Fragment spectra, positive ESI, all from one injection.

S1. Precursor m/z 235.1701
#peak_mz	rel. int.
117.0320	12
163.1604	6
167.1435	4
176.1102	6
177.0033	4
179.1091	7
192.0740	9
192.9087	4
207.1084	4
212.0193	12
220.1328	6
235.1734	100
Best ion formula, uncertain: C15H23O2+. A better scan would help confirm this. RT = 7.5 min

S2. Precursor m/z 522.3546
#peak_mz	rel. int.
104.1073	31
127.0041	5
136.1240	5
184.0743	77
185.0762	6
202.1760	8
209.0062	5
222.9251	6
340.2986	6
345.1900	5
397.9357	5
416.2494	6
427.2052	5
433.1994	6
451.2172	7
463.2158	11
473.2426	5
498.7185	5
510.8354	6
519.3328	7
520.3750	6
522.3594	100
Best ion formula, uncertain: C26H53NO7P+. Likely class: Glycerophospholipids. (p = 0.78). RT = 7.8 min.
Fragment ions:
  104.1073 C5H14NO+
  127.0041 C5H3O4+
  184.0743 C5H15NO4P+
  522.3594 C26H53NO7P+ (precursor)

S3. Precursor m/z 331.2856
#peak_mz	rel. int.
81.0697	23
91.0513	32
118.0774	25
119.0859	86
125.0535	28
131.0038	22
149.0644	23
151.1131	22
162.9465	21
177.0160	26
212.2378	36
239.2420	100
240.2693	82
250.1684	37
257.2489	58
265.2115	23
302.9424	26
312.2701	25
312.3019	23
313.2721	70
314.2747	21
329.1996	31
Best ion formula, uncertain: C19H39O4+. Much of the strong signal is not assigned to this ion. RT = 8.2 min

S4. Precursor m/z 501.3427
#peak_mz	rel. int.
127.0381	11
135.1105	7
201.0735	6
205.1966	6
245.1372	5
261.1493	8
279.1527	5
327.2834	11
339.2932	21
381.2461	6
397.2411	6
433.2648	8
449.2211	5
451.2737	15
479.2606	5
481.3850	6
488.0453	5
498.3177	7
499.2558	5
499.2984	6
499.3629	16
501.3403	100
Best ion formula, uncertain: C27H49O8+. A better scan would help confirm this. RT = 8.3 min

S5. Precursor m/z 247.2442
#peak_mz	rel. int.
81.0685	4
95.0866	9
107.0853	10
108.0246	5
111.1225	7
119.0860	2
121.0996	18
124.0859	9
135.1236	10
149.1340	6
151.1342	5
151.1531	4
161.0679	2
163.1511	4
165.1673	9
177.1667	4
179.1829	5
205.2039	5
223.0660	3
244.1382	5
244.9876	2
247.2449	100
Best ion formula, uncertain: C18H31+. RT = 8.5 min

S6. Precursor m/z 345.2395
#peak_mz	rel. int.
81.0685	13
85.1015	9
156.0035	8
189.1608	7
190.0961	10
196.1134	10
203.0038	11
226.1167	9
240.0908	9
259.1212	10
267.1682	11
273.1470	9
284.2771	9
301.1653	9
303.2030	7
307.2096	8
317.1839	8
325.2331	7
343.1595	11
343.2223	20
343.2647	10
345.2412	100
Best ion formula, uncertain: C20H34NaO3+. Another ion of the same compound would help confirm this. RT = 8.6 min

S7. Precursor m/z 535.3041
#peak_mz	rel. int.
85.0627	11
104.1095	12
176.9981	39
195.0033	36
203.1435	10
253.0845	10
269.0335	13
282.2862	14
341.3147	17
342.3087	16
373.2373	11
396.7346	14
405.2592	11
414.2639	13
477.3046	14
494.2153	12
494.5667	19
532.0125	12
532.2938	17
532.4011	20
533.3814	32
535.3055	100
Best ion formula, uncertain: C24H49NaO9P+. A better scan would help confirm this. RT = 9.0 min

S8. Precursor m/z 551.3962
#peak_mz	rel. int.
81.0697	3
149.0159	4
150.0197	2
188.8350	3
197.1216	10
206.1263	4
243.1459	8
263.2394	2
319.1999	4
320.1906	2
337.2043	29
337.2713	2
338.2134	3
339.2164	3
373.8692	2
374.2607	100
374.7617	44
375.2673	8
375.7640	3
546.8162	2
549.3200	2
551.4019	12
Best ion formula, uncertain: C31H56N2O4P+. Another ion of the same compound would help confirm this. (p = 0.68). RT = 9.2 min.
Fragment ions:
  243.1459 C8H24N2O4P+
  551.4019 C31H56N2O4P+ (precursor)

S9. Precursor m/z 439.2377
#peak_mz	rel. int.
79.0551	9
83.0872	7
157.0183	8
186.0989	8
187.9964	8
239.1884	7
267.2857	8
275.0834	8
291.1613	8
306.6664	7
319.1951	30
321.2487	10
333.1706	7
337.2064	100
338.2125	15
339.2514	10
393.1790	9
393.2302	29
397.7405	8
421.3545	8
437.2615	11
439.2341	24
Precursor loses CH2O2 to 393.2302. Low-mass fragments fit 83.0872 C6H11+. Formula: undetermined. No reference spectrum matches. RT = 9.3 min

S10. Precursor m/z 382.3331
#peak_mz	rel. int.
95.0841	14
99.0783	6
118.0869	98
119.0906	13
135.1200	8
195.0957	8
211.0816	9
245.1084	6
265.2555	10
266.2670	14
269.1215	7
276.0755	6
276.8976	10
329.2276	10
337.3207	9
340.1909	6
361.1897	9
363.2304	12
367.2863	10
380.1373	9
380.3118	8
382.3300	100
Tentatively the lipid FA 18:1 amide of valine (C23H43NO3, [M+H]+). (p = 0.58). RT = 10.1 min.
Fragment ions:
  118.0869 C5H12NO2+
  265.2555 C18H33O+
  382.3300 C23H44NO3+ (precursor)

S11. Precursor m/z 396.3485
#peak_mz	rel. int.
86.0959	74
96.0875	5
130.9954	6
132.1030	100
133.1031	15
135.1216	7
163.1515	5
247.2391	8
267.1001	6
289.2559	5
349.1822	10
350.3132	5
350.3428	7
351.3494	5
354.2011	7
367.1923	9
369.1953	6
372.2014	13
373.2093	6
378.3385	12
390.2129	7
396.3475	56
Tentatively the lipid FA 18:1 amide of leucine (C24H45NO3, [M+H]+). (p = 0.58). RT = 10.4 min.
Fragment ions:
  86.0959 C5H12N+
  132.1030 C6H14NO2+
  133.1031 C10H13+
  350.3428 C23H44NO+ (loss of CH2O2)
  378.3385 C24H44NO2+ (loss of H2O)
  396.3475 C24H46NO3+ (precursor)

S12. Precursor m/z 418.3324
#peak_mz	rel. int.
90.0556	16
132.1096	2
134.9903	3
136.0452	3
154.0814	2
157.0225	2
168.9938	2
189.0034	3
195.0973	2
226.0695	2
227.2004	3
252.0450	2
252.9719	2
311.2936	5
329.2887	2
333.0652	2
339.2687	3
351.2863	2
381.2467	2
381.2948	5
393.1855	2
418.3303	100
Best ion formula, uncertain: C26H44NO3+. A better scan would help confirm this. RT = 10.5 min

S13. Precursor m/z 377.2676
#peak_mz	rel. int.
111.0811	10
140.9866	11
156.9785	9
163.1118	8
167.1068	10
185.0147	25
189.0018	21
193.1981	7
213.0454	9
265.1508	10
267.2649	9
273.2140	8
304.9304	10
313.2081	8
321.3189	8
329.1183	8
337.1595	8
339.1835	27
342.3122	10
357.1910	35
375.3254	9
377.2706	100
Best ion formula, uncertain: C21H38NaO4+. Another ion of the same compound would help confirm this. Much of the strong signal is not assigned to this ion. RT = 10.6 min

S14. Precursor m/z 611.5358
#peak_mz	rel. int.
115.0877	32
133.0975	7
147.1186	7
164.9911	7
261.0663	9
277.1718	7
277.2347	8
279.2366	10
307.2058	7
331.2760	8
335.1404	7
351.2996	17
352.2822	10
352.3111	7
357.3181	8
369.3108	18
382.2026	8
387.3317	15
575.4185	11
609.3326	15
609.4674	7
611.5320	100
Ion formula C36H71N2O5+; adduct and structure open. A better scan would help confirm this. RT = 11.9 min

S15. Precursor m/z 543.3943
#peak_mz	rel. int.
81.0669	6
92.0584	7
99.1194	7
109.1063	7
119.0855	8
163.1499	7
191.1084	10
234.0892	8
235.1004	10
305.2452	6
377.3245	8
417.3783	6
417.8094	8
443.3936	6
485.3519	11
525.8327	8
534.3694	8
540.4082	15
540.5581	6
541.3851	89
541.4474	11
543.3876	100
Low-mass fragments fit 163.1499 C12H19+, 99.1194 C7H15+. Formula: undetermined. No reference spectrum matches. RT = 11.9 min

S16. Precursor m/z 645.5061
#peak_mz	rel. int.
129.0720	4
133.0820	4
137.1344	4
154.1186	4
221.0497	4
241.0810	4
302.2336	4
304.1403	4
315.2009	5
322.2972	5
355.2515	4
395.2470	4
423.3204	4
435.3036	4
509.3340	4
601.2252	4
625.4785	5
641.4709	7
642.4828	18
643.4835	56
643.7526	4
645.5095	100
Best ion formula, uncertain: C40H69O6+. A better scan would help confirm this. RT = 12.2 min

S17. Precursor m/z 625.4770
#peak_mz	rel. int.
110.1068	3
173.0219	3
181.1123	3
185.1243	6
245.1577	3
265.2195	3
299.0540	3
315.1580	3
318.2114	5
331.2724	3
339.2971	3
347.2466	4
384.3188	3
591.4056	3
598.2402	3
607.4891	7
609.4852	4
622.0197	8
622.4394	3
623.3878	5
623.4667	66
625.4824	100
Best ion formula, uncertain: C38H66NaO5+. Another ion of the same compound would help confirm this. RT = 12.2 min

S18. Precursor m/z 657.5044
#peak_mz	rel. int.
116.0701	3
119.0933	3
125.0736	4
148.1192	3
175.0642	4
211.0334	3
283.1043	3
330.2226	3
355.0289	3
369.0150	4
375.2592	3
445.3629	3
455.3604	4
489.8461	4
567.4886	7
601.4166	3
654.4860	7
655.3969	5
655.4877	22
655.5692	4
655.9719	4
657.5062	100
Best ion formula, uncertain: C39H70NaO6+. A better scan would help confirm this. RT = 12.7 min

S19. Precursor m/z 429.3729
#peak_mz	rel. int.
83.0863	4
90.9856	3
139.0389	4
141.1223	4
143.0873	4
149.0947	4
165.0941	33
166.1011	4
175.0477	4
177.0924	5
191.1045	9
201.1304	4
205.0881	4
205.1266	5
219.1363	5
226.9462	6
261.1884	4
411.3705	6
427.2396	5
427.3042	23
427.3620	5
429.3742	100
Ion formula C29H49O2+; adduct and structure open. A better scan would help confirm this. RT = 12.7 min

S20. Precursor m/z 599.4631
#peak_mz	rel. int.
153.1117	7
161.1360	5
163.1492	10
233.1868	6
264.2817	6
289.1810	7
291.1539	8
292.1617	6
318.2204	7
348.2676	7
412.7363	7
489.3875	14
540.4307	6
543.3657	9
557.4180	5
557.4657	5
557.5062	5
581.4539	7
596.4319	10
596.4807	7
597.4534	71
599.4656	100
Precursor loses H2O to 581.4539. Candidate ion formulas, none certain: C33H63N2O7+ (72% of fragment height). Top candidate: [M+H]+ of C33H62N2O7. Under C33H63N2O7+: peaks explained: 581.4539 C33H61N2O6+, 557.4180 C30H57N2O7+, 540.4307 C31H58NO6+, 233.1868 C11H25N2O3+, 163.1492 C12H19+. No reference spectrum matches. RT = 12.7 min

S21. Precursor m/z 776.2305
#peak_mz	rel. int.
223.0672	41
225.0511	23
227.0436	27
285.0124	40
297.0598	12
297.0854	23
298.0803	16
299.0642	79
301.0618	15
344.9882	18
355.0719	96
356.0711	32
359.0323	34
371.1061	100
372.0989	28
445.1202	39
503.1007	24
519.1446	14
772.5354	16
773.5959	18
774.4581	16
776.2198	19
Likely siloxane background ion. A better scan would help confirm this. (p = 0.86). RT = 12.8 min

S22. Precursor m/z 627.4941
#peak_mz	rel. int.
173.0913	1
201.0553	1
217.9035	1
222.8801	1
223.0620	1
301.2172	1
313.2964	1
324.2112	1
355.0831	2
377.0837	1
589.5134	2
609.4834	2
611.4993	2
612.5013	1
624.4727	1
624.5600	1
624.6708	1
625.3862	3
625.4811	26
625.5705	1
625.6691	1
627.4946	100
Best ion formula, uncertain: C40H67O5+. A better scan would help confirm this. RT = 13.1 min

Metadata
Sample origin: Mus musculus
Acquired on: maXis
Preparation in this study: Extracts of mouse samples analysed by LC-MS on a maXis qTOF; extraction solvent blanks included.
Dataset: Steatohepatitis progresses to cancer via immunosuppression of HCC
